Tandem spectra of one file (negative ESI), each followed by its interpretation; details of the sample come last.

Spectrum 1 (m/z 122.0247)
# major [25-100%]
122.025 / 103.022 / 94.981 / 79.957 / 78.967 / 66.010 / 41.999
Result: Likely formula C6H5NO2 ([M-H]-, ion C6H4NO2-). tR 5.3 min. Energy setting: 30.

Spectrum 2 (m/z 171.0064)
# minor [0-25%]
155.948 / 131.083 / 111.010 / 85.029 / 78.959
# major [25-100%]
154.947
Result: Likely inorganic or metal-containing ion. (p = 0.80). tR 5.3 min. Energy setting: 30.

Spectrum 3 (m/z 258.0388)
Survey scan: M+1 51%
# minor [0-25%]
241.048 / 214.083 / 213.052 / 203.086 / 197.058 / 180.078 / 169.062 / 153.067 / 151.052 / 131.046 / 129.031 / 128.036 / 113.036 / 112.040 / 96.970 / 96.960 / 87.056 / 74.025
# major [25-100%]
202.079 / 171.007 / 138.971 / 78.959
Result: By mass alone: 153.067 C7H9N2O2-, 128.036 C5H6NO3-, 87.056 C3H7N2O-, 74.025 C2H4NO2-. Often a marker: 74.025 (glycinate); isomers are possible. tR 5.3 min. Energy setting: 30.

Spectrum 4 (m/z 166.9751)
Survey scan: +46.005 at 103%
# minor [0-25%]
122.985 [C2H4O4P- (loss of CO2)] / 94.981 / 76.970 / 68.996 / 67.059
# major [25-100%]
166.976 [C3H4O6P- precursor] / 148.974 / 78.959 [O3P- (loss of C3H4O3)]
Result: Likely formula C3H5O6P ([M-H]-, ion C3H4O6P-). (p = 0.86). tR 5.3 min. Energy setting: 30.
Candidates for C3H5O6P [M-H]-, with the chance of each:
  0.10 Phosphoenolpyruvate, C=C(OP(=O)(O)O)C(=O)O
  0.05 O=C1OP(=O)(O)OCC1O (in silico)
  0.04 O=P12OC(CO)C(O)(O1)O2
  0.81 none of these

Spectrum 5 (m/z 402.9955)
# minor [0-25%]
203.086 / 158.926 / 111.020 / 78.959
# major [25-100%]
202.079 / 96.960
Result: Likely inorganic or metal-containing ion. (p = 0.80) The spectrum may be mixed. tR 5.3 min. Energy setting: 30.

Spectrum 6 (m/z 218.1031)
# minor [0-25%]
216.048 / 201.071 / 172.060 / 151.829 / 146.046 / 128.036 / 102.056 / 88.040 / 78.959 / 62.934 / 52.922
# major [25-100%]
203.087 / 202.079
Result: Composition C9H16NO5-; not identified further. This scan alone may not settle the call. Much of the strong signal is not assigned to this ion. tR 5.3 min. Energy setting: 30.

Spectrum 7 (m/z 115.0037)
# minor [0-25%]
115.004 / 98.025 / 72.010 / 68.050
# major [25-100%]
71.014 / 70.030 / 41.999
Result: Composition C4H3O4-; not identified further. tR 5.3 min. Energy setting: 30.

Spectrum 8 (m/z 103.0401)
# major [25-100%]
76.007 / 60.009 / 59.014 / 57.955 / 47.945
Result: Composition C4H7O3-; not identified further. tR 5.4 min. Energy setting: 30.

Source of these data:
MS platform: Thermo Orbitrap Exploris 120
Run details: run type: pooled QC; material: Tumor cells; chromatography: HILIC; ACQUITY UPLC BEH Amide (150 x 2.1 mm, 1.7 μm)
Data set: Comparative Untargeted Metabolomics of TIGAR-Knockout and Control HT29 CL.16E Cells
